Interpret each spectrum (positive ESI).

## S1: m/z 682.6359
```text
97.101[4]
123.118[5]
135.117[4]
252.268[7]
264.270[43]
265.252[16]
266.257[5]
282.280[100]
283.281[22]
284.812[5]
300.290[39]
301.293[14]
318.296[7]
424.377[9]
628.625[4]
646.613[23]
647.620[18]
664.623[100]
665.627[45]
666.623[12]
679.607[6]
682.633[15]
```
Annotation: A weak lead: Cer 42:1;O4, C42H83NO5, [M+H]+. Observed at 581 s.
Annotated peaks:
m/z 682.633 C42H84NO5+ precursor
m/z 664.623 C42H82NO4+
m/z 646.613 C42H80NO3+
m/z 628.625 C39H82NO4+
m/z 300.290 C18H38NO2+
m/z 282.280 C18H36NO+
m/z 264.270 C18H34N+
m/z 252.268 C17H34N+
m/z 135.117 C10H15+
m/z 123.118 C9H15+

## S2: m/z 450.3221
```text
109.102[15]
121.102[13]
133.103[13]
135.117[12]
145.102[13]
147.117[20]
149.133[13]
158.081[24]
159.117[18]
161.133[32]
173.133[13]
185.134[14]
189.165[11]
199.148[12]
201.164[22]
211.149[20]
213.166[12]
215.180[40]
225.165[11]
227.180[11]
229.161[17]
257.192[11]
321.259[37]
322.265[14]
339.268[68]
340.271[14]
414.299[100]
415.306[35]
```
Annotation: Composition C26H44NO5+; not identified further. Observed at 331 s.
Annotated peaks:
m/z 321.259 C24H33+
m/z 257.192 C18H25O+
m/z 227.180 C17H23+
m/z 225.165 C17H21+
m/z 215.180 C16H23+
m/z 211.149 C16H19+
m/z 201.164 C15H21+
m/z 199.148 C15H19+
m/z 189.165 C14H21+
m/z 185.134 C14H17+
m/z 173.133 C13H17+
m/z 161.133 C12H17+
m/z 159.117 C12H15+
m/z 158.081 C7H12NO3+
m/z 149.133 C11H17+
m/z 147.117 C11H15+
m/z 145.102 C11H13+
m/z 135.117 C10H15+
m/z 121.102 C9H13+
m/z 109.102 C8H13+

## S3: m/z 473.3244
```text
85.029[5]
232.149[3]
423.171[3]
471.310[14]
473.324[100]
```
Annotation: Composition C27H46NaO5+; not identified further. This scan alone may not settle the call. Observed at 374 s.

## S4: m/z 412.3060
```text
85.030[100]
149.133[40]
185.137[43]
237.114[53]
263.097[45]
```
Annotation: Best ion formula, uncertain: C23H42NO5+. Observed at 334 s.

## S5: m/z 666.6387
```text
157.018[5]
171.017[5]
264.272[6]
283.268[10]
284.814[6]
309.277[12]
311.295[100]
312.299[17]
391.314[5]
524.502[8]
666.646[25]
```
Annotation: Tentative formulas, best first: C42H84NO4+ (score 0.18, explains 28%). Observed at 537 s.

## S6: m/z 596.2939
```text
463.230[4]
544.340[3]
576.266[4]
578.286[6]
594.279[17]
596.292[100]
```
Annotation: Mass differences fit H2O to 578.286. Tentative formulas, best first: C26H46NO14+ (score 0.53, explains 86%). The first would be C26H45NO14 as [M+H]+. Observed at 316 s.

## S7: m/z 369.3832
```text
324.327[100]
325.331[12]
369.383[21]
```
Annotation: [M+H]+ of C23H48N2O; probably Stearamidopropyl dimethylamine, CCCCCCCCCCCCCCCCCC(=O)NCCCN(C)C or a near isomer. Observed at 439 s.
Annotated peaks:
m/z 369.383 C23H49N2O+ precursor
m/z 324.327 C21H42NO+
Structure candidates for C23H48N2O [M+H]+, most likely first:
Stearamidopropyl dimethylamine, CCCCCCCCCCCCCCCCCC(=O)NCCCN(C)C: 0.80
something else: 0.20

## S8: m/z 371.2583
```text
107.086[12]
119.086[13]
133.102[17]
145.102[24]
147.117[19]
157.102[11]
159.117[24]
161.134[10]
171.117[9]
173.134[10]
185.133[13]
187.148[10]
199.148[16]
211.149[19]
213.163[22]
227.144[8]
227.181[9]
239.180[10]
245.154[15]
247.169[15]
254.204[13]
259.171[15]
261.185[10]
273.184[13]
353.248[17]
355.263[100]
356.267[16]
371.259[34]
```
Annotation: Composition C24H35O3+; not identified further. Observed at 318 s.
Annotated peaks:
m/z 371.259 C24H35O3+ precursor
m/z 353.248 C24H33O2+
m/z 261.185 C17H25O2+
m/z 259.171 C17H23O2+
m/z 254.204 C19H26+•
m/z 247.169 C16H23O2+
m/z 245.154 C16H21O2+
m/z 239.180 C18H23+
m/z 227.181 C17H23+
m/z 227.144 C16H19O+
m/z 211.149 C16H19+
m/z 199.148 C15H19+
m/z 187.148 C14H19+
m/z 185.133 C14H17+
m/z 173.134 C13H17+
m/z 171.117 C13H15+
m/z 161.134 C12H17+
m/z 159.117 C12H15+
m/z 157.102 C12H13+
m/z 147.117 C11H15+
m/z 145.102 C11H13+
m/z 133.102 C10H13+
m/z 119.086 C9H11+
m/z 107.086 C8H11+

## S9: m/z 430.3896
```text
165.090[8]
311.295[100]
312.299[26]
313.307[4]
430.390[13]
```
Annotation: Tentatively bis(2-hydroxyethyl)-methyl-(2-octadecanoyloxyethyl)azanium, CCCCCCCCCCCCCCCCCC(=O)OCC[N+](C)(CCO)CCO or a related isomer (C25H52NO4, [M]+). Observed at 446 s.
Annotated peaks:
m/z 430.390 C25H52NO4+ precursor
m/z 311.295 C20H39O2+
Structure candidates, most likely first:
bis(2-hydroxyethyl)-methyl-(2-octadecanoyloxyethyl)azanium, CCCCCCCCCCCCCCCCCC(=O)OCC[N+](C)(CCO)CCO as [M]+: 0.62
2-(2-prop-2-enoxyethoxy)ethyl octadecanoate, C=CCOCCOCCOC(=O)CCCCCCCCCCCCCCCCC as [M+NH4]+: 0.04
2-[2-[2-(methylamino)ethoxy]ethoxy]ethyl octadecanoate, CCCCCCCCCCCCCCCCCC(=O)OCCOCCOCCNC as [M+H]+: 0.03
something else: 0.31

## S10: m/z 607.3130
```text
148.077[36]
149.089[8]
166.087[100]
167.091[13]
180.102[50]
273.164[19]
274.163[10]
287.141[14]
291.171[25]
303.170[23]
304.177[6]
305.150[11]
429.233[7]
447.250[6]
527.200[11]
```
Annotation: Likely formula C33H42N4O7 ([M+H]+, ion C33H43N4O7+). Observed at 293 s.
Annotated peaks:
m/z 447.250 C24H35N2O6+
m/z 305.150 C16H21N2O4+
m/z 304.177 C14H26NO6+
m/z 291.171 C16H23N2O3+
m/z 287.141 C16H19N2O3+
m/z 273.164 C21H21+
m/z 180.102 C10H14NO2+
m/z 166.087 C9H12NO2+
m/z 148.077 C9H10NO+

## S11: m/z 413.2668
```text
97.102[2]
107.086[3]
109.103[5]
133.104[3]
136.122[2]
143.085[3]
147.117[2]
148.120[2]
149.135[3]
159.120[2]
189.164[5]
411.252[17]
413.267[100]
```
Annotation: Likely formula C24H38O4 ([M+Na]+, ion C24H38NaO4+). Observed at 336 s.

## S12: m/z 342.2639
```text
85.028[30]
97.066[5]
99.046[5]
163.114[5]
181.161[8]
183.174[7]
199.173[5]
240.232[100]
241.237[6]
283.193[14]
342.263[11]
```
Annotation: Composition C19H36NO4+; not identified further. This scan alone may not settle the call. Observed at 317 s.

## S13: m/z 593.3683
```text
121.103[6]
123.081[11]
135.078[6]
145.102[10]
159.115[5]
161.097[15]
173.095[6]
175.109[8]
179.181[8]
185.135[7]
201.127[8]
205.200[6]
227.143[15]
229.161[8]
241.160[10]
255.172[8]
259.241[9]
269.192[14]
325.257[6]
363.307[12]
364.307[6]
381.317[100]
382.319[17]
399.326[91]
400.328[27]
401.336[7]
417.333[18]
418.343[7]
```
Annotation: Likely formula C33H52O9 ([M+H]+, ion C33H53O9+). Observed at 362 s.
Annotated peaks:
m/z 399.326 C27H43O2+
m/z 381.317 C27H41O+
m/z 363.307 C27H39+
m/z 269.192 C19H25O+
m/z 241.160 C17H21O+
m/z 227.143 C16H19O+
m/z 179.181 C13H23+
m/z 161.097 C11H13O+
m/z 145.102 C11H13+
m/z 123.081 C8H11O+

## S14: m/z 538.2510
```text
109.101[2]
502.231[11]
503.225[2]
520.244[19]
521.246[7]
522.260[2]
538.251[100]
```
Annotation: Mass differences fit H2O to 520.244, 2 H2O to 502.231. By mass alone: 109.101 C8H13+. Observed at 309 s.

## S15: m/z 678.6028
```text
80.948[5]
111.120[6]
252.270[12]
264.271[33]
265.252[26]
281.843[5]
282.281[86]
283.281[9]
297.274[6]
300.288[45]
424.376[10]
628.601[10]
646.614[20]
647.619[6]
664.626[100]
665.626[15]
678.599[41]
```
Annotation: Composition C40H81NNaO5+; not identified further. This ion alone may not settle the call. Observed at 587 s.

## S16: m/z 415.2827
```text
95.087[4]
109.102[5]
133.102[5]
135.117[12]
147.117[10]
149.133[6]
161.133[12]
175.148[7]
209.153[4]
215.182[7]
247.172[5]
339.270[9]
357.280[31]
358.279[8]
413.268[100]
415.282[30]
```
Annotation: Composition C24H40NaO4+; not identified further. Observed at 345 s.

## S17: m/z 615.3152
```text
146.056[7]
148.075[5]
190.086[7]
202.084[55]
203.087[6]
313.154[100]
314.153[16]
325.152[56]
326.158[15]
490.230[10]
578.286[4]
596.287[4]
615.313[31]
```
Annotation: Likely Urobilinogen, CCC1=C(C)C(Cc2[nH]c(Cc3[nH]c(CC4NC(=O)C(C)=C4CC)c(C)c3CCC(=O)O)c(CCC(=O)O)c2C)NC1=O (C33H44N4O6, [M+Na]+). Likely class: Tetrapyrroles and derivatives. Observed at 330 s.
Annotated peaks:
m/z 615.313 C33H44N4NaO6+ precursor
m/z 202.084 C10H13NNaO2+
m/z 190.086 C11H12NO2+
m/z 148.075 C7H11NNaO+
m/z 146.056 C4H8N3O3+
Structure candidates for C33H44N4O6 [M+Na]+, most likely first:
Urobilinogen, CCC1=C(C)C(Cc2[nH]c(Cc3[nH]c(CC4NC(=O)C(C)=C4CC)c(C)c3CCC(=O)O)c(CCC(=O)O)c2C)NC1=O: 0.72
CCC1=C(C)C(Cc2[nH]c(Cc3[nH]c(CC4NC(=O)C(CC)=C4C)c(C)c3CCC(=O)O)c(CCC(=O)O)c2C)NC1=O: 0.08
something else: 0.20

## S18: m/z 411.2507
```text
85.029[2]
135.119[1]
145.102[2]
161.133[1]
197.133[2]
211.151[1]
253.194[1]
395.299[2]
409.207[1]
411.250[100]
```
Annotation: [M+Na]+ of C24H36O4; best candidate, uncertain: 3,12-Diketocholanic acid, CC(CCC(=O)O)C1CCC2C3CCC4CC(=O)CCC4(C)C3CC(=O)C12C. Likely class: Steroids and steroid derivatives. This scan alone may not settle the call. Observed at 351 s.
Annotated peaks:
m/z 411.250 C24H36NaO4+ precursor
m/z 197.133 C15H17+
m/z 161.133 C12H17+
m/z 145.102 C11H13+
m/z 85.029 C4H5O2+
Structure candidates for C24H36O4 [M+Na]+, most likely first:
3,12-Diketocholanic acid, CC(CCC(=O)O)C1CCC2C3CCC4CC(=O)CCC4(C)C3CC(=O)C12C: 0.59
CC(C=CC(=O)O)C1CCC2C3C(=O)CC4CC(O)CCC4(C)C3CCC12C: 0.03
something else: 0.38

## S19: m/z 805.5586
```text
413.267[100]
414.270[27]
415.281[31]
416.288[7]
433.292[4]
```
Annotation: Tentatively CC(CCC(=O)O)C1CCC2C3C(O)CC4CC(OC(=O)CCC(C)C5CCC6C7C(O)CC8CC(O)CCC8(C)C7CC(O)C56C)CCC4(C)C3CCC12C or a related isomer (C48H78O8, [M+Na]+). This ion alone may not settle the call. Observed at 369 s.
Annotated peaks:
m/z 413.267 C24H38NaO4+

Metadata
Organism: Acinonyx jubatus
Mass spectrometer: maXis
Study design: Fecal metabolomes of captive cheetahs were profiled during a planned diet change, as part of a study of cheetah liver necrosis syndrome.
Method: C18 UHPLC, maXis Q-TOF, positive mode
Material: feces
Treatment: diet transition phase 2
Extract: 50% methanol
Dataset: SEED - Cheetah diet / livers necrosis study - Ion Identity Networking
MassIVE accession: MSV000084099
